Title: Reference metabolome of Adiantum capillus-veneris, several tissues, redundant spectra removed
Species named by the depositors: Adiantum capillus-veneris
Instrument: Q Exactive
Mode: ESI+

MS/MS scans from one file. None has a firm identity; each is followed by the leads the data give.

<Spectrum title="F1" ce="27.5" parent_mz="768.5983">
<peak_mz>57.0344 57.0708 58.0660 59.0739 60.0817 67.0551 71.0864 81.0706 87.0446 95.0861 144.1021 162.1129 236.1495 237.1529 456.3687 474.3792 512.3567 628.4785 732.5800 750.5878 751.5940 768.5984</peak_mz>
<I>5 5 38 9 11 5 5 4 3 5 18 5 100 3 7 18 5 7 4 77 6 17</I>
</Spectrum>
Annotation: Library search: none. No confident formula. Mass differences fit H2O to 750.5878. Low-mass fragments fit 162.1129 C7H16NO3+, 144.1021 C7H14NO2+, 95.0861 C7H11+.

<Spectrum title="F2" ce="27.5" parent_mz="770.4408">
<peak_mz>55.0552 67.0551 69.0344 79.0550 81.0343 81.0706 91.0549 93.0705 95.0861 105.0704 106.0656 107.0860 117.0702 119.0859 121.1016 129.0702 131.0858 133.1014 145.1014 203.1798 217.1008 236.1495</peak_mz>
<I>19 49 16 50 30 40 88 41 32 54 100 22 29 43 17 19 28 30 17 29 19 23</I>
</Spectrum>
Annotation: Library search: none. No confident formula. Low-mass fragments fit 106.0656 C7H8N+, 105.0704 C8H9+, 91.0549 C7H7+.

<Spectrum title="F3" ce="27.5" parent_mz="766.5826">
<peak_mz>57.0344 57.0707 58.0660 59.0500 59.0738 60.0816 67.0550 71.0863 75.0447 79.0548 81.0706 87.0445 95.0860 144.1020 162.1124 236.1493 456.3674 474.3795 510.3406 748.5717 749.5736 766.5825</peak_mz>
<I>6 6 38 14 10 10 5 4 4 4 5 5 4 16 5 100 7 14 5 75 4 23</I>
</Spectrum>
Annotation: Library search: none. No confident formula. Low-mass fragments fit 162.1124 C7H16NO3+, 144.1020 C7H14NO2+.

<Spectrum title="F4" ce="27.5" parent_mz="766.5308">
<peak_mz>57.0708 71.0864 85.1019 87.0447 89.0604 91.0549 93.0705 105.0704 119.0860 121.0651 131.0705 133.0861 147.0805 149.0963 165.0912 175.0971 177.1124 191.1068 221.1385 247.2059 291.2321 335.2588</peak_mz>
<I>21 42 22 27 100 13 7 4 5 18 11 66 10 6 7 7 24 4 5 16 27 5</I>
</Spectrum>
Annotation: Peaks explained: 133.0861 C6H13O3+, 89.0604 C4H9O2+. Tentatively CCCCCCCCCc1ccc(OCCOCCOCCOCCOCCOCCOCCOCCOCCOCCOCCOCCO)cc1 or a related isomer (C39H72O13, [M+NH4]+). Confidence 0.52.
Possible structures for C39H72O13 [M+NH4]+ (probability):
CCCCCCCCCc1ccc(OCCOCCOCCOCCOCCOCCOCCOCCOCCOCCOCCOCCO)cc1 0.33
CCCCCCC(C)(C)c1ccc(OCCOCCOCCOCCOCCOCCOCCOCCOCCOCCOCCOCCO)cc1 0.04
other 0.63

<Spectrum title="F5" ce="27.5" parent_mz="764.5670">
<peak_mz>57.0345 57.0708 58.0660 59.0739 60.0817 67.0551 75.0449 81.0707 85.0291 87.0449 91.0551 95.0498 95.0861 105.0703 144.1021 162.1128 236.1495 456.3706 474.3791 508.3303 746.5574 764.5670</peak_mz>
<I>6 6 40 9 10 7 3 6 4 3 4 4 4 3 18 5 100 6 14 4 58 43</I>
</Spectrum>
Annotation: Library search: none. No confident formula. Mass differences fit H2O to 746.5574. Low-mass fragments fit 144.1021 C7H14NO2+.

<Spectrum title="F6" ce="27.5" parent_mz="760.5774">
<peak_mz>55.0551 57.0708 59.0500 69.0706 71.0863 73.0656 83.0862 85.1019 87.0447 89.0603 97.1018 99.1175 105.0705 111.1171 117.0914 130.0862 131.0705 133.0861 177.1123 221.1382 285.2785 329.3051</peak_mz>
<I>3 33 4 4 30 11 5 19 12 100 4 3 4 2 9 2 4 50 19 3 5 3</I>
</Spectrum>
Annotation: Assigned ions: 133.0861 C6H13O3+, 89.0603 C4H9O2+. Tentatively CCCCCCCCCCCCCCOCCOCCOCCOCCOCCOCCOCCOCCOCCOCCOCCOCCO or a related isomer (C38H78O13, [M+NH4]+). Class: Organooxygen compounds. Confidence 0.52.
Possible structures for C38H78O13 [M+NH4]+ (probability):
CCCCCCCCCCCCCCOCCOCCOCCOCCOCCOCCOCCOCCOCCOCCOCCOCCO 0.52
other 0.48

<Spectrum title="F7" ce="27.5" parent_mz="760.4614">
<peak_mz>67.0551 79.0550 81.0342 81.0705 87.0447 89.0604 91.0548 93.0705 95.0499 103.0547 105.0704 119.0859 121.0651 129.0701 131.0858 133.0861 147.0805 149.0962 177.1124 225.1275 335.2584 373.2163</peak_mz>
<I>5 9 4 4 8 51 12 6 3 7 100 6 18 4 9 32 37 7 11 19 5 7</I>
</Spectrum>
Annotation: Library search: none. No confident formula. Low-mass fragments fit 147.0805 C10H11O+, 105.0704 C8H9+, 89.0604 C4H9O2+.

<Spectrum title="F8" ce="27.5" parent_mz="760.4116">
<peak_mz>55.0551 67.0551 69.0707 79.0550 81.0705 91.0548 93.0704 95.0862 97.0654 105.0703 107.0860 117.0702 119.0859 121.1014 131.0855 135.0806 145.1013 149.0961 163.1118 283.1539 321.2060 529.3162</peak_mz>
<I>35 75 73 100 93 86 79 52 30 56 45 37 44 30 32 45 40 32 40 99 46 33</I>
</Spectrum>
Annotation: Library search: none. No confident formula. Low-mass fragments fit 93.0704 C7H9+, 91.0548 C7H7+, 81.0705 C6H9+.

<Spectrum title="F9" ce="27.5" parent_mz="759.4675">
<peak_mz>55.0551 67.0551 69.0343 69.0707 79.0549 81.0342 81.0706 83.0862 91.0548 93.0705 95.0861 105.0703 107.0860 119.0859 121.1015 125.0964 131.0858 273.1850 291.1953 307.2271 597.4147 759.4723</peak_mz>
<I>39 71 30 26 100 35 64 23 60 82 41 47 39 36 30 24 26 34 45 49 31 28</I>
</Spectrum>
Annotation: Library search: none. No confident formula. Mass differences fit C6H10O5 to 597.4147. Low-mass fragments fit 105.0703 C8H9+, 93.0705 C7H9+, 91.0548 C7H7+.

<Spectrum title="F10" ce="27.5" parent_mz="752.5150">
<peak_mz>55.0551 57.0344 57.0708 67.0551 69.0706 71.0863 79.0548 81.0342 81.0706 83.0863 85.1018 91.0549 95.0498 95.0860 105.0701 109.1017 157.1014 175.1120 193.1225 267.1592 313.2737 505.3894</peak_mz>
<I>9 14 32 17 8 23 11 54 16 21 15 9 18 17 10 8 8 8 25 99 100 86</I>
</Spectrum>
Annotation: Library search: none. No confident formula. Low-mass fragments fit 95.0860 C7H11+, 95.0498 C6H7O+, 81.0342 C5H5O+.

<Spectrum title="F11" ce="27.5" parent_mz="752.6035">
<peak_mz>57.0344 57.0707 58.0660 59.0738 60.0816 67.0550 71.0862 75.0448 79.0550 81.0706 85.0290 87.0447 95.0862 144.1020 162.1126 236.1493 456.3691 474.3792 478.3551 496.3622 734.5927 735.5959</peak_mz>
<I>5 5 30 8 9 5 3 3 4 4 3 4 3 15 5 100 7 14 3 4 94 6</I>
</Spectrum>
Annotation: Assigned ions: 734.5927 C44H80NO7+, 236.1493 C10H22NO5+, 58.0660 C3H8N+. Tentative composition C44H82NO8+. Confidence 0.63.

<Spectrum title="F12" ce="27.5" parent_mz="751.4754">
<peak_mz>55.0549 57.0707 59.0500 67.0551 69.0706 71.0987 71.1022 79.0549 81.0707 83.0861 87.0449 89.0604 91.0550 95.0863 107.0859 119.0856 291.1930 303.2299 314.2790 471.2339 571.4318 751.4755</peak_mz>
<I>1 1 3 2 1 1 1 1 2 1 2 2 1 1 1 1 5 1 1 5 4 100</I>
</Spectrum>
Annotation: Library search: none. No confident formula. Low-mass fragments fit 119.0856 C9H11+, 89.0604 C4H9O2+, 83.0861 C6H11+.

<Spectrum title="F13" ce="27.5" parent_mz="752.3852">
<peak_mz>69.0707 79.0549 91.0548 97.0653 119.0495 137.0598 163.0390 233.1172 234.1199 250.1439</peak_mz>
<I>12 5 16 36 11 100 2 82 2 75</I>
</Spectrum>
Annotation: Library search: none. Ranked ion formulas (unconfirmed): C38H58NO14+ 0.56. Assuming C38H58NO14+: peaks explained: 250.1439 C14H20NO3+, 233.1172 C14H17O3+, 137.0598 C8H9O2+, 97.0653 C6H9O+, 91.0548 C7H7+, 69.0707 C5H9+.

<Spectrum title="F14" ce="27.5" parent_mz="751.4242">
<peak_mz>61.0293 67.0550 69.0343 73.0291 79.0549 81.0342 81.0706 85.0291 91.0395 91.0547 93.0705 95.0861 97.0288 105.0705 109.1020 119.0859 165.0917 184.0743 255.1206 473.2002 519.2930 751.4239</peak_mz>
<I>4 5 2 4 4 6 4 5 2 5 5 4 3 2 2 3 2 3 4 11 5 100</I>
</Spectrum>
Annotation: Assigned ions: 473.2002 C20H34NaO11+, 81.0342 C5H5O+. Likely formula C38H64O13 ([M+Na]+, ion C38H64NaO13+). Confidence 0.79.

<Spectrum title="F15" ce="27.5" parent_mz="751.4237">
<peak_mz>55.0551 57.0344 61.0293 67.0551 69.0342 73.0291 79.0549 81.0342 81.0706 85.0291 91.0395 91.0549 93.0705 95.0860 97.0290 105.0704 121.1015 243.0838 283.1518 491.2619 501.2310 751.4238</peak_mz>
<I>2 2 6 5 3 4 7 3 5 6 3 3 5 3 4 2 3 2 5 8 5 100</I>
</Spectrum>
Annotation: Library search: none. No confident formula. Low-mass fragments fit 93.0705 C7H9+, 85.0291 C4H5O2+, 79.0549 C6H7+.
